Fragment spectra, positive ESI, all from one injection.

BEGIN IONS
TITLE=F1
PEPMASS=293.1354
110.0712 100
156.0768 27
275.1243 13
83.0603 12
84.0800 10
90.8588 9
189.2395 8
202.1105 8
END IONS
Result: [M+H]+ of C12H16N6O3; probably His-his, NC(Cc1c[nH]cn1)C(=O)NC(Cc1c[nH]cn1)C(=O)O or a near isomer. Confidence 0.76. RT 15.7 min. Energy setting: 50.
Structure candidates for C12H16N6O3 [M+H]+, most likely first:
His-his, NC(Cc1c[nH]cn1)C(=O)NC(Cc1c[nH]cn1)C(=O)O: 0.76
other: 0.24
Fragment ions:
83.0603: C4H7N2+
84.0800: C5H10N+
110.0712: C5H8N3+ (C7H9N3O3 lost)
156.0768: C6H10N3O2+ (C6H7N3O lost)
275.1243: C12H15N6O2+ (H2O lost)

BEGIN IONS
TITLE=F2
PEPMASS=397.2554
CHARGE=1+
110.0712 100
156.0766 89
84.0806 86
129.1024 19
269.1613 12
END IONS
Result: [M+H]+ of C18H32N6O4; a weak lead is CC(C)CC(NC(=O)C(N)CCCCN)C(=O)NC(Cc1cnc[nH]1)C(=O)O or something close to it. Likely class: Polypeptides. Confidence 0.52. RT 15.7 min. Energy setting: 50.
Structure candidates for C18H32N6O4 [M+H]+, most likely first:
CC(C)CC(NC(=O)C(N)CCCCN)C(=O)NC(Cc1cnc[nH]1)C(=O)O: 0.08
CCC(C)C(NC(=O)C(N)CCCCN)C(=O)NC(Cc1cnc[nH]1)C(=O)O: 0.08
other: 0.84
Fragment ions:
84.0806: C5H10N+
110.0712: C5H8N3+
129.1024: C6H13N2O+
156.0766: C6H10N3O2+
269.1613: C12H21N4O3+ (C6H12N2O lost)

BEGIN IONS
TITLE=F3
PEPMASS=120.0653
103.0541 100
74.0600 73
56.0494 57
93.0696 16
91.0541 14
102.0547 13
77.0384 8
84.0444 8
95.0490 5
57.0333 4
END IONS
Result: The ion is C4H10NO3+. Confidence 1.00. RT 15.7 min. Energy setting: 50.
Fragment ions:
56.0494: C3H6N+ (CH2O2 + H2O lost)
57.0333: C3H5O+ (CH5NO2 lost)
74.0600: C3H8NO+ (CH2O2 lost)
84.0444: C4H6NO+ (2 H2O lost)
102.0547: C4H8NO2+ (H2O lost)

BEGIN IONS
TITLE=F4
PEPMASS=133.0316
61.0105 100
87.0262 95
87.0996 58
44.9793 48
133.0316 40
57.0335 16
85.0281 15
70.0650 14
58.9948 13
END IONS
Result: Neutral losses: CH2O2 to 87.0262, CH4S to 85.0281. Fragments with one fitting formula: 85.0281 C4H5O2+, 57.0335 C3H5O+. Formula: undetermined. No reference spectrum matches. RT 15.8 min. Energy setting: 50.

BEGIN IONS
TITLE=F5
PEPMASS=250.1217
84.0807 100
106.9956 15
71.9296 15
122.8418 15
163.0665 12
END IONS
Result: Best ion formula, uncertain: C9H20N3O3S+. Likely class: Carboxylic acids and derivatives. This scan alone may not settle the call. Confidence 0.72. RT 15.8 min. Energy setting: 50.
Structure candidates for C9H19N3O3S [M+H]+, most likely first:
lysylcysteine, NCCCCC(N)C(=O)NC(CS)C(=O)O: 0.12
cysteinyl-lysine, NCCCCC(NC(=O)C(N)CS)C(=O)O: 0.03
other: 0.85
Fragment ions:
84.0807: C5H10N+ (C4H10N2O3S lost)

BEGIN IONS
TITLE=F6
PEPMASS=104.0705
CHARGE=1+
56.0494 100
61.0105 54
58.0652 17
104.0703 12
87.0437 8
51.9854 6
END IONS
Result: Likely formula C4H9NO2 ([M+H]+, ion C4H10NO2+). Confidence 0.86. RT 15.8 min. Energy setting: 50.
Structure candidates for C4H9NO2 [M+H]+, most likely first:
(3-aminooxetan-3-yl)methanol, NC1(CO)COC1: 0.11
other: 0.89
Fragment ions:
56.0494: C3H6N+ (CH4O2 lost)
58.0652: C3H8N+ (CH2O2 lost)
87.0437: C4H7O2+ (NH3 lost)
104.0703: C4H10NO2+ precursor

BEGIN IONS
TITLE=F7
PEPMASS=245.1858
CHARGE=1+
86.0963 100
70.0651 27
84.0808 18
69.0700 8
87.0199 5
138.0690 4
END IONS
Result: [M+H]+ of C12H24N2O3; a weak lead is H-Leu-Ile-OH, CCC(C)C(NC(=O)C(N)CC(C)C)C(=O)O or something close to it. Likely class: Carboxylic acids and derivatives. Confidence 0.57. RT 15.8 min. Energy setting: 50.
Fragment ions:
69.0700: C5H9+ (C7H16N2O3 lost)
70.0651: C4H8N+ (C8H17NO3 lost)
84.0808: C5H10N+ (C7H15NO3 lost)
86.0963: C5H12N+ (C7H13NO3 lost)

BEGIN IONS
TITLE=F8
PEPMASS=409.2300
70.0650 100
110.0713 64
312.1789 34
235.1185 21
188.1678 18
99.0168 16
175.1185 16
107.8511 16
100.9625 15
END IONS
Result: Likely formula C17H28N8O4 ([M+H]+, ion C17H29N8O4+). Confidence 0.95. RT 15.8 min. Energy setting: 50.
Structure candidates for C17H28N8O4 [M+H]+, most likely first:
NC(N)=NCCCC(NC(=O)C(Cc1cnc[nH]1)NC(=O)C1CCCN1)C(=O)O: 0.16
NC(N)=NCCCC(N)C(=O)NC(Cc1cnc[nH]1)C(=O)N1CCCC1C(=O)O: 0.08
other: 0.76
Fragment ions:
70.0650: C4H8N+
110.0713: C5H8N3+
175.1185: C6H15N4O2+
235.1185: C11H15N4O2+ (C6H14N4O2 lost)
312.1789: C14H24N4O4+•

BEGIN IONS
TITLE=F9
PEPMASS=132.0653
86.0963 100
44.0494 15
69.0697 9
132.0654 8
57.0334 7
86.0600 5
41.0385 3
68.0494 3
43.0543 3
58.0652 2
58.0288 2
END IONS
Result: The ion is C5H10NO3+. Some main peaks are unassigned, so the spectrum may be mixed. The spectrum may be mixed. RT 15.8 min. Energy setting: 50.

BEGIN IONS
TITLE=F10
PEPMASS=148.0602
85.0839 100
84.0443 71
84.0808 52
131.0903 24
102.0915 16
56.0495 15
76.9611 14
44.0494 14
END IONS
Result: The ion is C5H10NO4+. Possibly formed in the source. Some main peaks are unassigned, so the spectrum may be mixed. The spectrum may be mixed. RT 15.8 min. Energy setting: 50.

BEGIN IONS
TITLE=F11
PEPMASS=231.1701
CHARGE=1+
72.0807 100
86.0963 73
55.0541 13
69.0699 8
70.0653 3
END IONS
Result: [M+H]+ of C11H22N2O3; a weak lead is ValylIsoleucine, CCC(C)C(NC(=O)C(N)C(C)C)C(=O)O or something close to it. Likely class: Carboxylic acids and derivatives. Confidence 0.55. RT 15.8 min. Energy setting: 50.
Fragment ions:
55.0541: C4H7+ (C7H16N2O3 lost)
69.0699: C5H9+ (C6H14N2O3 lost)
72.0807: C4H10N+ (C7H13NO3 lost)
86.0963: C5H12N+ (C6H11NO3 lost)

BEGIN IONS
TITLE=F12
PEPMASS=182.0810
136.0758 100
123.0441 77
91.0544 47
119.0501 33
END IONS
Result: [M+H]+ of C9H11NO3; a weak lead is Tyrosine, NC(Cc1ccc(O)cc1)C(=O)O or something close to it. Confidence 0.53. RT 15.8 min. Energy setting: 50.
Structure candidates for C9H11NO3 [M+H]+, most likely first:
Tyrosine, NC(Cc1ccc(O)cc1)C(=O)O: 0.42
o-Tyrosine, NC(Cc1ccccc1O)C(=O)O: 0.06
3-Hydroxyphenylalanine, NC(Cc1cccc(O)c1)C(=O)O: 0.05
other: 0.47
Fragment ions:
91.0544: C7H7+ (C2H5NO3 lost)
123.0441: C7H7O2+ (C2H5NO lost)
136.0758: C8H10NO+ (CH2O2 lost)

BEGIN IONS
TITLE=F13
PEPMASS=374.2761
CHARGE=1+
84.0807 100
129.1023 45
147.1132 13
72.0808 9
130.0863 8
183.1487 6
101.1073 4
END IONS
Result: [M+H]+ of C17H35N5O4; a weak lead is lysylvalyllysine, CC(C)C(NC(=O)C(N)CCCCN)C(=O)NC(CCCCN)C(=O)O or something close to it. Likely class: Polypeptides. Confidence 0.52. RT 15.8 min. Energy setting: 50.
Structure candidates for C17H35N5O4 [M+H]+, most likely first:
lysylvalyllysine, CC(C)C(NC(=O)C(N)CCCCN)C(=O)NC(CCCCN)C(=O)O: 0.52
other: 0.48
Fragment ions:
72.0808: C4H10N+
84.0807: C5H10N+
129.1023: C6H13N2O+
130.0863: C6H12NO2+
147.1132: C6H15N2O2+
183.1487: C10H19N2O+ (C7H17N3O3 lost)

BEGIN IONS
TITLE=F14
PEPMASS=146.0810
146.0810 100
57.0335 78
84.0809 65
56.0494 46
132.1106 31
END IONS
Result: Likely formula C6H11NO3 ([M+H]+, ion C6H12NO3+). Confidence 0.89. RT 15.8 min. Energy setting: 50.
Fragment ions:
56.0494: C3H6N+ (C3H6O3 lost)
57.0335: C3H5O+ (C3H7NO2 lost)
84.0809: C5H10N+ (CH2O3 lost)
146.0810: C6H12NO3+ precursor

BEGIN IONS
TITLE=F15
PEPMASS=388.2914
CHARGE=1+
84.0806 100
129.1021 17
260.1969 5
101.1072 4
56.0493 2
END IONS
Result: Likely formula C18H37N5O4 ([M+H]+, ion C18H38N5O4+). Confidence 0.98. RT 15.8 min. Energy setting: 50.
Structure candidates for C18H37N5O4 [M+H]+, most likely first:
lysylleucyllysine, CC(C)CC(NC(=O)C(N)CCCCN)C(=O)NC(CCCCN)C(=O)O: 0.13
leucyllysyllysine, CC(C)CC(N)C(=O)NC(CCCCN)C(=O)NC(CCCCN)C(=O)O: 0.04
lysylisoleucyllysine, CCC(C)C(NC(=O)C(N)CCCCN)C(=O)NC(CCCCN)C(=O)O: 0.04
other: 0.79
Fragment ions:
84.0806: C5H10N+
129.1021: C6H13N2O+
260.1969: C12H26N3O3+ (C6H12N2O lost)

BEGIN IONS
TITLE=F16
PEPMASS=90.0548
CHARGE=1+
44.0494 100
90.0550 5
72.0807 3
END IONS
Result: Likely formula C3H7NO2 ([M+H]+, ion C3H8NO2+). Confidence 0.73. RT 15.8 min. Energy setting: 50.
Structure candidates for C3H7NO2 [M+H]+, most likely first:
Alanine, CC(N)C(=O)O: 0.34
Sarcosine, CNCC(=O)O: 0.03
beta-Alanine, NCCC(=O)O: 0.03
other: 0.60
Fragment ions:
44.0494: C2H6N+ (CH2O2 lost)
90.0550: C3H8NO2+ precursor

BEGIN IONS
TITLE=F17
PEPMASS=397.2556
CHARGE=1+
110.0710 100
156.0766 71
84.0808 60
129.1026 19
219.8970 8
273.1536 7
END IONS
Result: [M+H]+ of C18H32N6O4; a weak lead is CC(C)CC(NC(=O)C(N)CCCCN)C(=O)NC(Cc1cnc[nH]1)C(=O)O or something close to it. Confidence 0.52. RT 15.8 min. Energy setting: 50.
Structure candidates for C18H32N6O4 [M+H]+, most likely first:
CC(C)CC(NC(=O)C(N)CCCCN)C(=O)NC(Cc1cnc[nH]1)C(=O)O: 0.08
CCC(C)C(NC(=O)C(N)CCCCN)C(=O)NC(Cc1cnc[nH]1)C(=O)O: 0.08
other: 0.84
Fragment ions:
84.0808: C5H10N+
110.0710: C5H8N3+
129.1026: C6H13N2O+
156.0766: C6H10N3O2+

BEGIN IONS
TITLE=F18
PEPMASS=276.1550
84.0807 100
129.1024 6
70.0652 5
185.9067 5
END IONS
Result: [M+H]+ of C11H21N3O5; a weak lead is lysylglutamic acid, NCCCCC(N)C(=O)NC(CCC(=O)O)C(=O)O or something close to it. Likely class: Carboxylic acids and derivatives. Confidence 0.53. RT 15.8 min. Energy setting: 50.
Structure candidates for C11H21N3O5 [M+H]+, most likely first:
lysylglutamic acid, NCCCCC(N)C(=O)NC(CCC(=O)O)C(=O)O: 0.53
gamma-Glutamyllysine, NCCCCC(NC(=O)CCC(N)C(=O)O)C(=O)O: 0.03
other: 0.44
Fragment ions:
70.0652: C4H8N+
84.0807: C5H10N+ (C6H12N2O5 lost)
129.1024: C6H13N2O+ (C5H9NO4 lost)

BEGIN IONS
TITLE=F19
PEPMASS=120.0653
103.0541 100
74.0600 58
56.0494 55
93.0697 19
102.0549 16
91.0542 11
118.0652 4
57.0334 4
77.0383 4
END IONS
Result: The ion is C4H10NO3+. RT 15.8 min. Energy setting: 50.

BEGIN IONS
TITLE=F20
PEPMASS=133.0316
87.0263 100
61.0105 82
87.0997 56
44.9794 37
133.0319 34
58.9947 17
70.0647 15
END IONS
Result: Neutral losses: CH2O2 to 87.0263. Formula: undetermined. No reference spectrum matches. The spectrum may be mixed. RT 15.8 min. Energy setting: 50.

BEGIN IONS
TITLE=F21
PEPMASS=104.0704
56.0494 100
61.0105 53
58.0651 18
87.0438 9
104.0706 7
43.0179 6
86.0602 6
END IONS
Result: Likely formula C4H9NO2 ([M+H]+, ion C4H10NO2+). Confidence 0.86. RT 15.8 min. Energy setting: 50.
Structure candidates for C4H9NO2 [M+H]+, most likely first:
(3-aminooxetan-3-yl)methanol, NC1(CO)COC1: 0.11
other: 0.89
Fragment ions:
43.0179: C2H3O+ (C2H7NO lost)
56.0494: C3H6N+ (CH4O2 lost)
58.0651: C3H8N+ (CH2O2 lost)
86.0602: C4H8NO+ (H2O lost)
87.0438: C4H7O2+ (NH3 lost)
104.0706: C4H10NO2+ precursor

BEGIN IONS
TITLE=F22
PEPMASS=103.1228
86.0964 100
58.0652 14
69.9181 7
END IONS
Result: Likely formula C5H14N2 ([M+H]+, ion C5H15N2+). Confidence 0.88. RT 15.8 min. Energy setting: 50.
Structure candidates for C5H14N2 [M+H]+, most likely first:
Dimethylaminopropylamine, CN(C)CCCN: 0.30
N-Isopropylethylenediamine, CC(C)NCCN: 0.08
2-methylbutane-1,1-diamine, CCC(C)C(N)N: 0.04
other: 0.58
Fragment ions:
58.0652: C3H8N+ (C2H7N lost)
86.0964: C5H12N+ (NH3 lost)

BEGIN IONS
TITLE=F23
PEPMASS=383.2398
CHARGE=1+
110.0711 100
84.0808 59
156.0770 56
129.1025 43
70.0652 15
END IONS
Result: [M+H]+ of C17H30N6O4; a weak lead is CC(C)C(NC(=O)C(N)CCCCN)C(=O)NC(Cc1cnc[nH]1)C(=O)O or something close to it. Likely class: Polypeptides. Confidence 0.61. RT 15.8 min. Energy setting: 50.
Structure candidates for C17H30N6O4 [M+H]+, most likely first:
CC(C)C(NC(=O)C(N)CCCCN)C(=O)NC(Cc1cnc[nH]1)C(=O)O: 0.61
other: 0.39
Fragment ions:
70.0652: C4H8N+
84.0808: C5H10N+
110.0711: C5H8N3+
129.1025: C6H13N2O+
156.0770: C6H10N3O2+

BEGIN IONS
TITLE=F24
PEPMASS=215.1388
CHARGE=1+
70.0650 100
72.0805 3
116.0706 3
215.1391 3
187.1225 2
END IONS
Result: [M+H]+ of C10H18N2O3; probably H-Pro-Val-OH, CC(C)C(NC(=O)C1CCCN1)C(=O)O or a near isomer. Likely class: Carboxylic acids and derivatives. Confidence 0.77. RT 15.9 min. Energy setting: 50.
Structure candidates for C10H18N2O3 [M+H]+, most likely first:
H-Pro-Val-OH, CC(C)C(NC(=O)C1CCCN1)C(=O)O: 0.77
other: 0.23
Fragment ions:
70.0650: C4H8N+ (C6H11NO3 lost)
215.1391: C10H19N2O3+ precursor

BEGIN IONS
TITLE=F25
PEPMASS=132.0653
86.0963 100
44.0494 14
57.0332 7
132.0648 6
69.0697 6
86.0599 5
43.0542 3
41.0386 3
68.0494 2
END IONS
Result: The ion is C5H10NO3+. Some main peaks are unassigned, so the spectrum may be mixed. The spectrum may be mixed. RT 15.9 min. Energy setting: 50.

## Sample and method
Mass spectrometer: Thermo Orbitrap Exploris 240
Run type: pooled QC
Sample metadata: material: Bacterial cells
Dataset: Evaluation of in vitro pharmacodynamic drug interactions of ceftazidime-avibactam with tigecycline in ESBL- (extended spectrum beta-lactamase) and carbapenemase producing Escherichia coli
